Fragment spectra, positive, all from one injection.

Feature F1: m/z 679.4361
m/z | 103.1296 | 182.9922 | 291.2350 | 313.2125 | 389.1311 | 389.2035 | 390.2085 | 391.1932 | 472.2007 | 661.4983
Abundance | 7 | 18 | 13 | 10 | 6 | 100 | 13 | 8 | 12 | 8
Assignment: Best ion formula, uncertain: C38H64O8P+. This scan alone may not settle the call. Much of the strong signal is not assigned to this ion. It comes off at 1.2 min.

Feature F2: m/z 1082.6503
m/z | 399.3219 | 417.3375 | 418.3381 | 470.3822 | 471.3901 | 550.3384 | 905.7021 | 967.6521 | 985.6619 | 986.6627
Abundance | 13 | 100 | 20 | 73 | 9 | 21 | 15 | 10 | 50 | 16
assignment | - | - | - | - | - | - | - | C51H99O12S2+ | C54H97O13S+ | -
Assignment: Likely 5b-Cyprinol sulfate, CC(CCCC(CO)COS(=O)(=O)O)C1CCC2C3C(O)CC4CC(O)CCC4(C)C3CC(O)C12C or a close isomer (C27H48O8S, [2M+NH4]+). Another ion of the same compound would help confirm this. (p = 0.74). It comes off at 2.1 min.

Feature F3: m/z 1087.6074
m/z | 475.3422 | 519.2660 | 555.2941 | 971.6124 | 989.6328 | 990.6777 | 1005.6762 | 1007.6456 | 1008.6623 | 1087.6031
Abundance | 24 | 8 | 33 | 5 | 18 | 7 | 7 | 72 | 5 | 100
assignment | - | - | - | - | C54H94NaO12S+ | - | - | C54H96NaO13S+ | - | C54H96NaO16S2+ (precursor)
Assignment: Best ion formula, uncertain: C54H96NaO16S2+. Another ion of the same compound would help confirm this. (p = 0.77). It comes off at 2.2 min.

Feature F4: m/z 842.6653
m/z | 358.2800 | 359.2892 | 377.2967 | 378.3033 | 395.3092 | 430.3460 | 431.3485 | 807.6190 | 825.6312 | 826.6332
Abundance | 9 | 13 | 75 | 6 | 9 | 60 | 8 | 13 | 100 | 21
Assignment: Losses from the precursor: NH3 to 825.6312, H2O + NH3 to 807.6190. It comes off at 2.6 min.

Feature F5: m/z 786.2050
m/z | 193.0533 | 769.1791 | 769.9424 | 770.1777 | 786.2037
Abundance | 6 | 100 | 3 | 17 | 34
assignment | - | C40H33O16+ | - | - | C40H36NO16+ (precursor)
Assignment: Ion C40H36NO16+, likely [M+NH4]+ of C40H32O16; structure open. This scan alone may not settle the call. (p = 0.78). It comes off at 2.9 min.
Possible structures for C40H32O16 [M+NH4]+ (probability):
37% O=C1OCCOC(=O)c2ccc(cc2)C(=O)OCCOC(=O)c2ccc(cc2)C(=O)OCCOC(=O)c2ccc(cc2)C(=O)OCCOC(=O)c2ccc1cc2
63% none of these

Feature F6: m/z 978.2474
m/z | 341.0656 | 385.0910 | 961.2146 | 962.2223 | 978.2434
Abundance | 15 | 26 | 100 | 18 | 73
assignment | C18H13O7+ | C20H17O8+ | C50H41O20+ | C50H42O20+• | C50H44NO20+ (precursor)
Assignment: [M+NH4]+ of C50H40O20, probably O=C1OCCOC(=O)c2ccc(cc2)C(=O)OCCOC(=O)c2ccc(cc2)C(=O)OCCOC(=O)c2ccc(cc2)C(=O)OCCOC(=O)c2ccc(cc2)C(=O)OCCOC(=O)c2ccc1cc2. This scan alone may not settle the call. (p = 0.75). It comes off at 2.9 min.
Possible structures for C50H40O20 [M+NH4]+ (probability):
75% O=C1OCCOC(=O)c2ccc(cc2)C(=O)OCCOC(=O)c2ccc(cc2)C(=O)OCCOC(=O)c2ccc(cc2)C(=O)OCCOC(=O)c2ccc(cc2)C(=O)OCCOC(=O)c2ccc1cc2
25% none of these

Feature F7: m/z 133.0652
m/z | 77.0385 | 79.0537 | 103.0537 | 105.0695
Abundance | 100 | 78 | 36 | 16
assignment | C6H5+ | C6H7+ | C8H7+ | C8H9+
Assignment: Ion C9H9O+, likely [M+H]+ of C9H8O; structure open. (p = 0.89). It comes off at 3.0 min.

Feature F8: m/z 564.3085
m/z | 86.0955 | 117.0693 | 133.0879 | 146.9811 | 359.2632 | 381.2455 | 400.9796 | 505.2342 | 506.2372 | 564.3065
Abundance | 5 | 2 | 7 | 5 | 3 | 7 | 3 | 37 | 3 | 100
assignment | C5H12N+ | C9H9+ | - | C2H5NaO4P+ | - | - | - | C25H39NaO7P+ | - | C28H48NNaO7P+ (precursor)
Assignment: Tentatively the lipid LPC 20:5 (C28H48NO7P, [M+Na]+). (p = 0.54). It comes off at 3.1 min.

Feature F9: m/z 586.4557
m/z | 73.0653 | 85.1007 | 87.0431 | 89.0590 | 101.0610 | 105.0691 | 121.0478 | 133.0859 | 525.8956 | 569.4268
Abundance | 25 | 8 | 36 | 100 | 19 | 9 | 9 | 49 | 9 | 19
assignment | C4H9O+ | C6H13+ | C4H7O2+ | C4H9O2+ | - | C8H9+ | - | C6H13O3+ | - | C29H61O10+
Assignment: [M+NH4]+ of C29H60O10; a weak lead is CCCCCCCCCCCOCCOCCOCCOCCOCCOCCOCCOCCOCCO or something close to it. Likely class: Organooxygen compounds. (p = 0.64). It comes off at 3.3 min.
Possible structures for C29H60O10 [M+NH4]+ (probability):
64% CCCCCCCCCCCOCCOCCOCCOCCOCCOCCOCCOCCOCCO
36% none of these

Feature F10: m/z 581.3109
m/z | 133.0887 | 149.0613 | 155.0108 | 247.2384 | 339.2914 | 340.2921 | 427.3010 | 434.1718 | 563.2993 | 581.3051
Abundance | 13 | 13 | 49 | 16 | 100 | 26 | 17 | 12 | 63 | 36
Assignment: Composition C27H50O11P+; not identified further. This scan alone may not settle the call. It comes off at 3.3 min.

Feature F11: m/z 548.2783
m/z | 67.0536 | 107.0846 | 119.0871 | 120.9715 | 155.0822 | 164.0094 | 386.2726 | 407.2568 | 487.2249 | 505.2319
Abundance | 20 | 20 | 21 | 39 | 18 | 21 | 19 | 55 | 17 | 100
assignment | C5H7+ | C8H11+ | - | - | - | - | - | - | - | C25H39NaO7P+
Assignment: Tentatively the lipid LPE 22:6 (C27H44NO7P, [M+Na]+). (p = 0.51). It comes off at 3.4 min.

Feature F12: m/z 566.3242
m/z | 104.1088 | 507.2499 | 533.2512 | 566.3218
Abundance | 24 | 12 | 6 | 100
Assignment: Best ion formula, uncertain: C28H50NNaO7P+. It comes off at 3.4 min.

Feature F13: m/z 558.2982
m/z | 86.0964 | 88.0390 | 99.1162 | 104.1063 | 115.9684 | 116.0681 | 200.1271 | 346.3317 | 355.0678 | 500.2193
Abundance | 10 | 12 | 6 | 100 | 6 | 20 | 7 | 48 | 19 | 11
assignment | C5H12N+ | C3H6NO2+ | C7H15+ | C5H14NO+ | - | - | C10H18NO3+ | C20H44NO3+ | - | C22H40KNO7P+
Assignment: Tentatively the lipid LPC 18:2 (C26H50NO7P, [M+K]+). This scan alone may not settle the call. (p = 0.70). It comes off at 3.4 min.

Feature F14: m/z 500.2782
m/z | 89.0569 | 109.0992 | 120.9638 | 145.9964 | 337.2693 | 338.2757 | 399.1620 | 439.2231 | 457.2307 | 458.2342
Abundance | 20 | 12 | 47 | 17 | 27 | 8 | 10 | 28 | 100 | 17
assignment | - | - | - | - | C19H38NaO3+ | - | - | C21H37NaO6P+ | C21H39NaO7P+ | -
Assignment: Tentatively the lipid LPE 18:2 (C23H44NO7P, [M+Na]+). (p = 0.51). It comes off at 3.5 min.

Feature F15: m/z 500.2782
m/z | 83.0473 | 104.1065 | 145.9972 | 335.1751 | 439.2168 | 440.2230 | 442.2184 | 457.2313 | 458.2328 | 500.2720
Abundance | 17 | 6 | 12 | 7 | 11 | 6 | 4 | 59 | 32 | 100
assignment | C3H8NaO+ | C5H14NO+ | C2H6NNaO3P+ | C17H29NaO3P+ | - | - | - | C21H39NaO7P+ | - | C23H44NNaO7P+ (precursor)
Assignment: Tentatively the lipid LPE 18:2 (C23H44NO7P, [M+Na]+). (p = 0.57). It comes off at 3.5 min.

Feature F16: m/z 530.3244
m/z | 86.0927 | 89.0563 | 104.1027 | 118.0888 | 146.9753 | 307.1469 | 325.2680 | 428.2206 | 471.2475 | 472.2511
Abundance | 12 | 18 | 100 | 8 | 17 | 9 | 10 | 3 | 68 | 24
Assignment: Best ion formula, uncertain: C25H50NNaO7P+. This scan alone may not settle the call. Much of the strong signal is not assigned to this ion. It comes off at 3.5 min.

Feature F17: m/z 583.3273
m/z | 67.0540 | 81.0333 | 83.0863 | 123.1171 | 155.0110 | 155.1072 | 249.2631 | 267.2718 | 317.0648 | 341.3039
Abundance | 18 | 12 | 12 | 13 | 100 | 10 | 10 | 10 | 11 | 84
assignment | C5H7+ | C5H5O+ | C6H11+ | C9H15+ | C3H8O5P+ | C9H15O2+ | - | - | - | C21H41O3+
Assignment: Probably LPI 18:0, C27H53O12P, as [M+H-H2O]+. (p = 0.76). It comes off at 3.6 min.

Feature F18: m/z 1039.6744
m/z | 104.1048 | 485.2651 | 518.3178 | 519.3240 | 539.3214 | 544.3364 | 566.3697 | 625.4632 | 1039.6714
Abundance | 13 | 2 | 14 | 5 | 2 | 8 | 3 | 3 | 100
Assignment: Best ion formula, uncertain: C52H101N2O14P2+. Another ion of the same compound would help confirm this. It comes off at 3.6 min.

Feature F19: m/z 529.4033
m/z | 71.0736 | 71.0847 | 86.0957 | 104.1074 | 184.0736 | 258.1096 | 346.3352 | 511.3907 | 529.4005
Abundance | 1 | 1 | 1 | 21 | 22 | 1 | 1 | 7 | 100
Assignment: Tentative formulas, best first: C32H53N2O4+ (score 0.71, explains 95%). If right, neutral C32H52N2O4, [M+H]+. Under C32H53N2O4+: peaks explained: 511.3907 C32H51N2O3+, 104.1074 C5H14NO+, 86.0957 C5H12N+, 71.0847 C5H11+. It comes off at 3.7 min.

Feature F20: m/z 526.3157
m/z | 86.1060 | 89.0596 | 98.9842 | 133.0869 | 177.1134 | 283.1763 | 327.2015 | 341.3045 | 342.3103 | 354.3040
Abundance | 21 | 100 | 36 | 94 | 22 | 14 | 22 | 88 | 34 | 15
assignment | - | C4H9O2+ | H4O4P+ | - | - | - | - | C21H41O3+ | - | -
Assignment: Composition C24H49NO9P+; not identified further. Likely class: Glycerophospholipids. This scan alone may not settle the call. (p = 0.98). It comes off at 3.7 min.

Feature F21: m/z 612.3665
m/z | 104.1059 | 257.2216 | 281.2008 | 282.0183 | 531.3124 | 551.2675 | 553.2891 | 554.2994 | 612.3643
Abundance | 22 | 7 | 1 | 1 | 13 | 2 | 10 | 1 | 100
assignment | C5H14NO+ | - | - | - | - | - | C27H47NaO8P+ | - | C30H56NNaO8P+ (precursor)
Assignment: Probably PC 22:2, C30H56NO8P, as [M+Na]+. This scan alone may not settle the call. (p = 0.82). It comes off at 3.8 min.

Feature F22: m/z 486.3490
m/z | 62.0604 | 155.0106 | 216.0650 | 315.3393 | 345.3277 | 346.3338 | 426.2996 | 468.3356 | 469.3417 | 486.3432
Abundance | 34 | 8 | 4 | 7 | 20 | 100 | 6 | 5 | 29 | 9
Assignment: Losses from the precursor: C2H8NO4P to 345.3277. Fragments with one fitting formula: 62.0604 C2H8NO+. It comes off at 3.8 min.

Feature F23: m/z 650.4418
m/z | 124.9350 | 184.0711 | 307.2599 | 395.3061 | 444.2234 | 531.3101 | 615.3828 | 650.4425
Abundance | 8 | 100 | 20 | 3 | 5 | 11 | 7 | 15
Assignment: Best ion formula, uncertain: C33H65NO9P+. This scan alone may not settle the call. It comes off at 3.9 min.

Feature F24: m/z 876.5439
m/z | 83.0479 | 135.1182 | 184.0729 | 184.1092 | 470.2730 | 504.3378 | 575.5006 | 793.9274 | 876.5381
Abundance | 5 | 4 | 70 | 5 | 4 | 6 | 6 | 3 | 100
assignment | - | - | C5H15NO4P+ | C6H19NO3P+ | C24H40NO8+ | - | C37H67O4+ | - | C48H79NO11P+ (precursor)
Assignment: Ion C48H79NO11P+, likely [M+H]+ of C48H78NO11P; structure open. (p = 0.75). It comes off at 3.9 min.
Possible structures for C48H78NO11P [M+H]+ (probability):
20% CCC=CCC(O)C=CC=CC=CC(O)CC=CCC=CCCC(=O)OCC(COP(=O)([O-])OCC[N+](C)(C)C)OC(=O)CCCCCCCCc1oc(CCC)c(C)c1C
9% CCC=CCC(O)C=CC=CCC=CC=CC(O)C=CCCCC(=O)OC(COC(=O)CCCCCCCCc1oc(CCC)c(C)c1C)COP(=O)([O-])OCC[N+](C)(C)C
4% CCC=CCC(O)C=CC=CCC=CC=CC(O)C=CCCCC(=O)OCC(COP(=O)([O-])OCC[N+](C)(C)C)OC(=O)CCCCCCCCc1oc(CCC)c(C)c1C
67% none of these

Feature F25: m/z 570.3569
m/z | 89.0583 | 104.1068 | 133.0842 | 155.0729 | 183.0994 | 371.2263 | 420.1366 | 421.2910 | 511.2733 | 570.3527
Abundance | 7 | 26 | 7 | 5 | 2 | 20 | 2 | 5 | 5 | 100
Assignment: Ion C28H54NNaO7P+, likely [M+Na]+ of C28H54NO7P; structure open. It comes off at 3.9 min.

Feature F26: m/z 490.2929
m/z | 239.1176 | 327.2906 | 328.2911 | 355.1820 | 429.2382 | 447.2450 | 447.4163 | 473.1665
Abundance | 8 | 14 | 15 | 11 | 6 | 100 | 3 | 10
assignment | - | C20H39O3+ | - | - | C20H39NaO6P+ | C20H41NaO7P+ | - | -
Assignment: Tentatively the lipid LPE 17:0 (C22H46NO7P, [M+Na]+). (p = 0.90). It comes off at 4.0 min.

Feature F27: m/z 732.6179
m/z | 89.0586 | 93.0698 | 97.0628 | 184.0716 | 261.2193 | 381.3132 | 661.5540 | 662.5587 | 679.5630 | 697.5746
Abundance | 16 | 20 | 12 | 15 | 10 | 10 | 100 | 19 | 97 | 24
assignment | - | C7H9+ | - | C9H12O4+• | C18H29O+ | C27H41O+ | C45H73O3+ | - | C45H75O4+ | C45H77O5+
Assignment: Best ion formula, uncertain: C45H82NO6+. This scan alone may not settle the call. (p = 0.77). It comes off at 4.0 min.

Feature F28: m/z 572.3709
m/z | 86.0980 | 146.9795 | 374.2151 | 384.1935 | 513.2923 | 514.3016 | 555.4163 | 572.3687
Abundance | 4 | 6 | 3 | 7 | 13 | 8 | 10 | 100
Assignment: Ion C28H56NNaO7P+, likely [M+Na]+ of C28H56NO7P; structure open. It comes off at 4.1 min.

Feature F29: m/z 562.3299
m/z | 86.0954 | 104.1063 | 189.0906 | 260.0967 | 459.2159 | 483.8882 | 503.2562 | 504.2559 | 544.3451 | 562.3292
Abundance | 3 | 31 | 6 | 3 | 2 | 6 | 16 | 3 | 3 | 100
assignment | C5H12N+ | C5H14NO+ | C12H13O2+ | - | - | - | C23H45KO7P+ | - | - | C26H54KNO7P+ (precursor)
Assignment: Tentatively the lipid LPC 18:0 (C26H54NO7P, [M+K]+). (p = 0.54). It comes off at 4.2 min.

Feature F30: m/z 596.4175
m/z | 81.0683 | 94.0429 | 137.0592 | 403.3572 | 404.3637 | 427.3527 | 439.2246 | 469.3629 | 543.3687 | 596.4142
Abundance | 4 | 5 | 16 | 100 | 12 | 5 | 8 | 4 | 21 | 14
assignment | - | - | C8H9O2+ | C27H47O2+ | C27H48O2+• | - | - | - | C33H51O6+ | C33H58NO8+ (precursor)
Assignment: Ion C33H58NO8+, likely [M+NH4]+ of C33H54O8; structure open. (p = 0.89). It comes off at 4.3 min.

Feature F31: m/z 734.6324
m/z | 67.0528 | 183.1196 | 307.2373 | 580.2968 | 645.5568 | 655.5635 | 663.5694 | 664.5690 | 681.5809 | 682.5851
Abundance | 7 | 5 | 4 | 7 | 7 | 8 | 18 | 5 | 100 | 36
assignment | - | - | - | - | C45H73O2+ | C43H75O4+ | C45H75O3+ | C44H74NO3+ | C45H77O4+ | -
Assignment: Best ion formula, uncertain: C45H84NO6+. (p = 0.51). It comes off at 4.4 min.

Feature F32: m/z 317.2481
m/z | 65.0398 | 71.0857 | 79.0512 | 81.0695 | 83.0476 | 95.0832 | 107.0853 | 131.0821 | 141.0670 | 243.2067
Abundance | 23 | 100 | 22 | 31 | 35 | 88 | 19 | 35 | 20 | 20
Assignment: Composition C21H33O2+; not identified further. This scan alone may not settle the call. Much of the strong signal is not assigned to this ion. It comes off at 4.5 min.

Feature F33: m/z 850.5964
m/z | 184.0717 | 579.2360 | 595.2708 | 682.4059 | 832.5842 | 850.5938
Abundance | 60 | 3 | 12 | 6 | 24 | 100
assignment | C9H12O4+• | - | - | C36H61NO9P+ | C48H83NO8P+ | C48H85NO9P+ (precursor)
Assignment: Ion C48H85NO9P+, likely [M+H]+ of C48H84NO9P; structure open. This scan alone may not settle the call. (p = 0.71). It comes off at 4.7 min.

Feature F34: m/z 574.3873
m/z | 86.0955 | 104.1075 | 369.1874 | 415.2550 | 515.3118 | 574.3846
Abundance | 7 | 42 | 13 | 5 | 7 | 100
assignment | C5H12N+ | C5H14NO+ | - | - | C25H49NaO7P+ | C28H58NNaO7P+ (precursor)
Assignment: Probably LPC 20:0, C28H58NO7P, as [M+Na]+. (p = 0.78). It comes off at 4.8 min.

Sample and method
Mass spectrometer: 6560 Q-TOF LC/MS
Study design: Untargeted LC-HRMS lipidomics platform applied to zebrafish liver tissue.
Run details: run type: pooled QC
Dataset: Lipidomics of zebrafish liver tissues
Tags: lipidomics
Repository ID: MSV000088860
